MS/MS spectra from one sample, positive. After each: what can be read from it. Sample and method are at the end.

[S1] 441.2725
81.070 | 0.023 "C6H9+"
83.086 | 0.020 "C6H11+"
95.085 | 0.023 "C7H11+"
98.984 | 0.051
138.053 | 0.031 "C5H9NNaO2+"
155.010 | 0.035
177.054 | 0.070 "C10H9O3+"
326.209 | 0.418 "C19H29NNaO2+"
423.261 | 0.107 "C24H36N2NaO3+ (loss of H2O)"
441.272 | 1.000 "C24H38N2NaO4+ (precursor)"
Result: Tentative composition C24H38N2NaO4+. Observed at 324 s.
Ranked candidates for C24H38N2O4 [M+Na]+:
CCCCCCCCCCCCNc1ccc(O)cc1C(=O)N1CCCC1C(=O)O (in silico), p=10%
NC1CCC(NC(=O)CC2CCC3(CC2)OOC2(O3)C3CC4CC(C3)CC2C4)CC1, p=5%
not listed, p=85%

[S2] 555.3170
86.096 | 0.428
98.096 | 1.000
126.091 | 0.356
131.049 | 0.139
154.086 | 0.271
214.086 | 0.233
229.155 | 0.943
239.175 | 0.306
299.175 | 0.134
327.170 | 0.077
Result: By mass alone: 154.086 C8H12NO2+, 126.091 C7H12NO+, 98.096 C6H12N+, 86.096 C5H12N+. Commonly read as 86.096 (leucine or isoleucine immonium), though other structures fit. Formula candidates: C30H43N4O6+, score 0.17. Observed at 333 s.

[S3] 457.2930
69.070 | 0.054 "C5H9+"
81.070 | 0.065 "C6H9+"
83.086 | 0.051 "C6H11+"
95.085 | 0.105 "C7H11+"
97.101 | 0.093 "C7H13+"
98.984 | 1.000 "H4O4P+"
109.101 | 0.077 "C8H13+"
123.117 | 0.044 "C9H15+"
173.021 | 0.427 "C3H10O6P+"
267.268 | 0.056 "C18H35O+"
Result: A weak lead: LPG O-15:0, C21H45O8P, [M+H]+. Observed at 330 s.

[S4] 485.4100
58.066 | 0.140 "C3H8N+"
121.065 | 0.057 "C8H9O+"
148.112 | 0.113 "C10H14N+"
295.115 | 0.087
381.152 | 0.061
410.340 | 0.047
428.353 | 0.134 "C28H46NO2+ (loss of C3H7N)"
442.367 | 0.063 "C29H48NO2+ (loss of C2H5N)"
468.386 | 0.064
485.410 | 1.000 "C31H53N2O2+ (precursor)"
Result: Tentative composition C31H53N2O2+. Observed at 293 s.

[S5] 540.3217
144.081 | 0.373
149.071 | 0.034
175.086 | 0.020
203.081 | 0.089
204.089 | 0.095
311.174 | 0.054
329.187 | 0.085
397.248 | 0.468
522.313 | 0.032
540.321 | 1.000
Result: Formula candidates: C34H42N3O3+, score 0.67. If right, neutral C34H41N3O3, [M+H]+. If C34H42N3O3+: fragment formulas: 522.313 C34H40N3O2+, 397.248 C24H33N2O3+, 311.174 C19H23N2O2+, 203.081 C11H11N2O2+, 175.086 C10H11N2O+, 149.071 C8H9N2O+, 144.081 C10H10N+. Observed at 293 s.

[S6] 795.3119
119.049 | 0.071 "C8H7O+"
145.028 | 0.070 "C9H5O2+"
147.044 | 1.000 "C9H7O2+"
177.055 | 0.214 "C10H9O3+"
265.154 | 0.041 "C14H21N2O3+"
303.066 | 0.196
307.095 | 0.049
320.068 | 0.094
335.091 | 0.537 "C20H15O5+"
367.118 | 0.907 "C21H19O6+"
Result: Tentative composition C44H47N2O12+. Observed at 300 s.

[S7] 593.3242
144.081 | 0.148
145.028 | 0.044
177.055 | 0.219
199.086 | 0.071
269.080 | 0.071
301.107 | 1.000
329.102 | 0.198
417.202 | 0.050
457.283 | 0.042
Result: Tentative composition C33H43N4O6+. The selected precursor is its M+2 isotope peak. Observed at 293 s.

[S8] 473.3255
95.085 | 0.165 "C7H11+"
98.984 | 0.222
107.086 | 0.105 "C8H11+"
109.101 | 0.141 "C8H13+"
121.101 | 0.153 "C9H13+"
149.097 | 0.107 "C10H13O+"
173.021 | 0.127
187.112 | 0.101 "C13H15O+"
415.282 | 0.108
473.327 | 1.000 "C29H45O5+ (precursor)"
Result: Tentative composition C29H45O5+. Observed at 319 s.

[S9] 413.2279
57.034 | 0.061 "C3H5O+"
57.070 | 0.063 "C4H9+"
69.070 | 0.089 "C5H9+"
95.086 | 0.055 "C7H11+"
97.101 | 0.084 "C7H13+"
98.984 | 0.413 "H4O4P+"
155.010 | 1.000 "C3H8O5P+"
173.021 | 0.144 "C3H10O6P+"
229.048 | 0.121 "C6H14O7P+"
272.231 | 0.137
Result: A weak lead: LPG O-12:1, C18H37O8P, [M+H]+. Observed at 316 s.

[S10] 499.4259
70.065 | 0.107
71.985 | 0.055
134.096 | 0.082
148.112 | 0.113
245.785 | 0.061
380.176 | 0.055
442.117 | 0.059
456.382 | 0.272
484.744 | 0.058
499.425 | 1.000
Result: Tentative composition C32H55N2O2+. Observed at 298 s.

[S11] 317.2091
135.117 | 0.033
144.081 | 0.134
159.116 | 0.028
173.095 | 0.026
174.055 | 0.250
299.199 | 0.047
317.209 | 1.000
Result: The ion is C18H30NaO3+. This ion alone may not settle the call. Observed at 299 s.

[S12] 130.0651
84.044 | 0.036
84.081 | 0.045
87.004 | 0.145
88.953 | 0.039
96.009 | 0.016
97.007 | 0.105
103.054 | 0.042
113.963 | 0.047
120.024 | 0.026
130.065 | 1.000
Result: The ion is C9H8N+. This ion alone may not settle the call. Observed at 291 s.

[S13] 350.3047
71.049 | 0.278 "C4H7O+"
81.070 | 0.316 "C6H9+"
82.065 | 0.383 "C5H8N+"
83.086 | 0.263 "C6H11+"
95.085 | 0.402 "C7H11+"
250.253 | 0.993 "C17H32N+"
268.263 | 0.250 "C17H34NO+ (loss of C5H6O)"
270.279 | 0.330 "C17H36NO+ (loss of C5H4O)"
332.225 | 1.000
350.305 | 0.891 "C22H40NO2+ (precursor)"
Result: Tentative composition C22H40NO2+. Observed at 334 s.

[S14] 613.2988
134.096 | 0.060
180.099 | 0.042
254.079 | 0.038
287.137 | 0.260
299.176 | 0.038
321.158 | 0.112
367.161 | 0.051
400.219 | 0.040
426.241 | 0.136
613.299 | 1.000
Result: Tentative composition C34H45O10+. A better scan would help confirm this. Observed at 343 s.

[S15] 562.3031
171.053 | 1.000 "C7H9NO4+•"
241.094 | 0.575 "C11H15NO5+•"
266.102 | 0.151 "C13H16NO5+"
267.110 | 0.097
283.106 | 0.210
284.113 | 0.237 "C13H18NO6+"
315.067 | 0.043
384.169 | 0.139 "C15H30NO8S+"
419.231 | 0.201
562.302 | 0.519 "C27H48NO9S+ (precursor)"
Result: Tentative composition C27H48NO9S+. A better scan would help confirm this. Observed at 296 s.

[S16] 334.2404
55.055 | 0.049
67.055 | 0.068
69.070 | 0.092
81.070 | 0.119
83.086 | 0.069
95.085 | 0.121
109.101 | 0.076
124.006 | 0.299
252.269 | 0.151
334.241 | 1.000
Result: By mass alone: 109.101 C8H13+, 95.085 C7H11+, 83.086 C6H11+, 81.070 C6H9+, 69.070 C5H9+, 67.055 C5H7+, 55.055 C4H7+. Formula candidates: C17H36NO3S+, score 0.42. Observed at 344 s.

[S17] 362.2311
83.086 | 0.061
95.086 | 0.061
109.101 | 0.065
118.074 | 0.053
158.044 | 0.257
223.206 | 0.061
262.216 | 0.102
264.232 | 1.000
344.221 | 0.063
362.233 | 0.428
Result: By mass alone: 109.101 C8H13+, 95.086 C7H11+, 83.086 C6H11+. Observed at 332 s.

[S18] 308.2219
109.101 | 0.048 "C8H13+"
166.123 | 0.204 "C10H16NO+"
178.123 | 0.049 "C11H16NO+"
180.102 | 0.107 "C10H14NO2+"
192.138 | 0.076 "C12H18NO+"
262.217 | 0.105 "C17H28NO+ (loss of CH2O2)"
272.201 | 0.052 "C18H26NO+ (loss of 2 H2O)"
290.211 | 1.000 "C18H28NO2+ (loss of H2O)"
308.222 | 0.784 "C18H30NO3+ (precursor)"
Result: Tentatively O=C(O)CC1(CN2CC3(CCCCC3)CC2=O)CCCCC1 (C18H29NO3, [M+H]+). Class: Azaspirodecane derivatives. Observed at 300 s.
Ranked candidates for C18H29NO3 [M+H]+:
O=C(O)CC1(CN2CC3(CCCCC3)CC2=O)CCCCC1, p=58%
Neovasipyridone E, CCC(=O)C1=CN(CC)C(C(C)=CC(C)CC)C(C)(O)C1=O, p=7%
not listed, p=35%

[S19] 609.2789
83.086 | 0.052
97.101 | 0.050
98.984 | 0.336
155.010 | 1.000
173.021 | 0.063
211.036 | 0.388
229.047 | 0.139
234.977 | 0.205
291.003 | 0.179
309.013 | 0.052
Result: By mass alone: 83.086 C6H11+. Formula candidates: C26H51KO11P+, score 0.10. Observed at 337 s.

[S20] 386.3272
70.065 | 0.203 "C4H8N+"
74.060 | 0.063 "C3H8NO+"
85.101 | 0.097 "C6H13+"
95.086 | 0.078 "C7H11+"
115.087 | 0.532
116.090 | 0.167
332.296 | 0.193 "C22H38NO+ (loss of 3 H2O)"
350.306 | 0.242 "C22H40NO2+ (loss of 2 H2O)"
368.316 | 0.511 "C22H42NO3+ (loss of H2O)"
386.326 | 1.000 "C22H44NO4+ (precursor)"
Result: Tentative composition C22H44NO4+. Observed at 308 s.

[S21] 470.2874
57.070 | 0.141 "C4H9+"
71.086 | 0.150 "C5H11+"
98.984 | 0.083 "H4O4P+"
117.054 | 0.090 "C5H9O3+"
155.010 | 0.084 "C3H8O5P+"
228.268 | 0.213 "C15H34N+"
298.274 | 0.451 "C18H36NO2+"
316.285 | 1.000 "C18H38NO3+"
378.242 | 0.072
452.317 | 0.077
Result: Tentative composition C21H45NO8P+. Class: Glycerophospholipids. Observed at 339 s.

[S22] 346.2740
83.086 | 0.044 "C6H11+"
84.081 | 0.050 "C5H10N+"
97.101 | 0.046 "C7H13+"
100.076 | 0.527 "C5H10NO+"
107.049 | 0.775 "C7H7O+"
195.175 | 0.043 "C13H23O+"
239.223 | 0.056
240.232 | 0.151 "C15H30NO+"
314.111 | 0.077
346.274 | 1.000 "C22H36NO2+ (precursor)"
Result: Ion C22H36NO2+, likely [M+H]+ of C22H35NO2; structure open. Observed at 312 s.
Ranked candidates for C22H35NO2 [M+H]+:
CCC(C)CC(C)C=CCCC(=O)C(Cc1ccc(O)cc1)N(C)C, p=45%
not listed, p=55%

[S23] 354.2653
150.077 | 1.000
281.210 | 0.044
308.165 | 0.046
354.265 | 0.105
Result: Tentative composition C20H36NO4+. A better scan would help confirm this. Observed at 298 s.

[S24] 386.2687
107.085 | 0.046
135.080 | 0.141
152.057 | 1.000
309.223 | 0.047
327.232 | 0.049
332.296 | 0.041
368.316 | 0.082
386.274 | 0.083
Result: Tentative composition C24H36NO3+. A better scan would help confirm this. Some main peaks are unassigned, so the spectrum may be mixed. Observed at 305 s.

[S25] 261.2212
67.055 | 0.148 "C5H7+"
81.070 | 0.193 "C6H9+"
93.070 | 0.201 "C7H9+"
95.086 | 0.222 "C7H11+"
121.101 | 0.334 "C9H13+"
133.101 | 0.142 "C10H13+"
135.117 | 0.280 "C10H15+"
161.132 | 0.174 "C12H17+"
243.211 | 0.291 "C18H27+ (loss of H2O)"
261.221 | 1.000 "C18H29O+ (precursor)"
Result: A weak lead: FA 18:3, C18H30O2, [M+H-H2O]+. Observed at 322 s.

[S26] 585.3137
88.039 | 0.070 "C3H6NO2+"
106.050 | 0.084 "C3H8NO3+"
116.034 | 0.141 "C4H6NO3+"
145.061 | 1.000 "C5H9N2O3+"
173.021 | 0.069 "C3H10O6P+"
187.071 | 0.042 "C7H11N2O4+"
395.290 | 0.104 "C22H39N2O4+"
413.301 | 0.292 "C22H41N2O5+"
Result: Ion C25H50N2O11P+, likely [M+H]+ of C25H49N2O11P; structure open. Class: Carboxylic acids and derivatives. Observed at 341 s.
Ranked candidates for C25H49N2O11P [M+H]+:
CC(C)CCCCCCCCCCCC(O)CC(=O)NCC(=O)NC(COP(=O)(O)OCC(O)CO)C(=O)O (in silico), p=15%
not listed, p=85%

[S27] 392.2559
81.070 | 0.066 "C6H9+"
95.085 | 0.075 "C7H11+"
124.016 | 0.117 "C2H7NO3P+"
126.031 | 0.110 "C2H9NO3P+"
164.047 | 0.143 "C5H11NO3P+"
165.031 | 0.080 "C5H10O4P+"
180.042 | 0.158 "C5H11NO4P+"
182.058 | 0.384 "C5H13NO4P+"
220.073 | 0.097 "C8H15NO4P+"
374.245 | 1.000 "C19H37NO4P+ (loss of H2O)"
Result: Tentative composition C19H39NO5P+. Observed at 324 s.

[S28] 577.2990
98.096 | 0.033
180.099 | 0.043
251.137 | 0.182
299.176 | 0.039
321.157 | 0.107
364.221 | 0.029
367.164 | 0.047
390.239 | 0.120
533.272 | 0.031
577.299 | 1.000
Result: By mass alone: 98.096 C6H12N+. Observed at 331 s.

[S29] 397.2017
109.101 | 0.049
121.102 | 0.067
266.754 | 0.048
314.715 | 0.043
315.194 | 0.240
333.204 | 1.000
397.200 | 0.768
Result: By mass alone: 121.102 C9H13+. Observed at 307 s.

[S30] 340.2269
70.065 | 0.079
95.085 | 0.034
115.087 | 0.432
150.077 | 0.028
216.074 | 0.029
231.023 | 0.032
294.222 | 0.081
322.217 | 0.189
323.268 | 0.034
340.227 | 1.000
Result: Losses from the precursor: H2O to 322.217, CH2O2 to 294.222. By mass alone: 150.077 C6H8N5+, 115.087 C5H11N2O+, 95.085 C7H11+, 70.065 C4H8N+. Commonly read as 70.065 (proline immonium), though other structures fit. Observed at 294 s.

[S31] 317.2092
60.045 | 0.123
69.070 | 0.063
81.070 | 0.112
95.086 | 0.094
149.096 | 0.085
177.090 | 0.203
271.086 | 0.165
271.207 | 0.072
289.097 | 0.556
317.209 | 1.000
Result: The ion is C18H30NaO3+. This ion alone may not settle the call. Observed at 326 s.

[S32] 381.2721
137.068 | 0.980 "C5H10N2NaO+"
363.262 | 0.116 "C19H36N2NaO3+ (loss of H2O)"
364.245 | 0.110 "C19H35NNaO4+ (loss of NH3)"
381.273 | 1.000 "C19H38N2NaO4+ (precursor)"
Result: Ion C19H38N2NaO4+, likely [M+Na]+ of C19H38N2O4; structure open. Observed at 295 s.
Ranked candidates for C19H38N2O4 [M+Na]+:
CCCCCCCCCCC(O)CC(=O)NC(CCCCN)C(=O)O (in silico), p=11%
not listed, p=89%

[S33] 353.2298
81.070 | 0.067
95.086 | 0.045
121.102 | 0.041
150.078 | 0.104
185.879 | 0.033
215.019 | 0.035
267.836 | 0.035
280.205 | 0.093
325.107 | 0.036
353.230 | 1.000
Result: Tentative composition C18H34NaO5+. A better scan would help confirm this. Observed at 298 s.

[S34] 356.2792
56.050 | 0.092 "C3H6N+"
81.070 | 0.078 "C6H9+"
84.044 | 0.879 "C4H6NO+"
88.039 | 0.074 "C3H6NO2+"
95.086 | 0.093 "C7H11+"
130.050 | 1.000 "C5H8NO3+"
292.263 | 0.061 "C19H34NO+ (loss of CH2O2 + H2O)"
308.258 | 0.146 "C19H34NO2+ (loss of CH4O2)"
338.269 | 0.475 "C20H36NO3+ (loss of H2O)"
356.279 | 0.377 "C20H38NO4+ (precursor)"
Result: Ion C20H38NO4+, likely [M+H]+ of C20H37NO4; structure open. Observed at 342 s.

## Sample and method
Source given for the study: environmental samples
Instrument: Q Exactive
Method: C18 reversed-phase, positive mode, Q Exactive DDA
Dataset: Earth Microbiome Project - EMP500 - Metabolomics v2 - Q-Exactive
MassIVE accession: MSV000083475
